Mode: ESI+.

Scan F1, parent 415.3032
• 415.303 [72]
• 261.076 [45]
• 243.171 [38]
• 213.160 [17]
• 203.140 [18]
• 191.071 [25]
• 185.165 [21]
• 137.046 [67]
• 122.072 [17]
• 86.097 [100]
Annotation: Ion C19H39N6O4+, likely [M+H]+ of C19H38N6O4; structure open. This scan alone may not settle the call. It comes off at 3.8 min.
Assigned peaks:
  415.303 precursor
  243.171 C12H23N2O3+
  213.160 C11H21N2O2+
  203.140 C9H19N2O3+
  191.071 C11H11O3+
  185.165 C10H21N2O+
  137.046 C5H5N4O+
  122.072 C6H8N3+
  86.097 C5H12N+

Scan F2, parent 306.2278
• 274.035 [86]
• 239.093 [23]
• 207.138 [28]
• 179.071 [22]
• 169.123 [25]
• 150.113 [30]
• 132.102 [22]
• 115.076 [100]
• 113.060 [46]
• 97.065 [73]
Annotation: Ion formula probably C15H32NO5+. It comes off at 3.8 min.
Assigned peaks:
  207.138 C13H19O2+ (C2H13NO3 lost)
  150.113 C6H16NO3+
  132.102 C6H14NO2+
  115.076 C6H11O2+
  113.060 C6H9O2+
  97.065 C6H9O+

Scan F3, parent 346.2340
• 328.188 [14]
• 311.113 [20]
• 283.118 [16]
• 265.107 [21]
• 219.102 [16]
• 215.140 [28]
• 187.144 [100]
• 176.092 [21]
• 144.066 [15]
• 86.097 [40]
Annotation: Ion formula probably C16H32N3O5+. It comes off at 3.7 min.
Possible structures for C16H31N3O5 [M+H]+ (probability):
  Thr-Leu-Ile, CCC(C)C(NC(=O)C(CC(C)C)NC(=O)C(N)C(C)O)C(=O)O (0.15)
  Thr-Ile-Leu, CCC(C)C(NC(=O)C(N)C(C)O)C(=O)NC(CC(C)C)C(=O)O (0.05)
  Thr-Leu-Leu, CC(C)CC(NC(=O)C(CC(C)C)NC(=O)C(N)C(C)O)C(=O)O (0.04)
  none of these (0.76)
Assigned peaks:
  215.140 C10H19N2O3+
  187.144 C9H19N2O2+
  176.092 C7H14NO4+
  144.066 C6H10NO3+
  86.097 C5H12N+

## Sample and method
Organism: Pseudo-nitzschia cuspidata
Acquired on: Q Exactive
Study design: Cultures of the diatom Pseudo-nitzschia cuspidata treated with jasmonic acid were analysed by LC-MS on a Q Exactive, alongside domoic acid and related standards, blanks and QC runs.
This injection: method: Q Exactive; treatment: jasmonic acid
Title: 220420 PcuspJA EnvMetabOrbi
MassIVE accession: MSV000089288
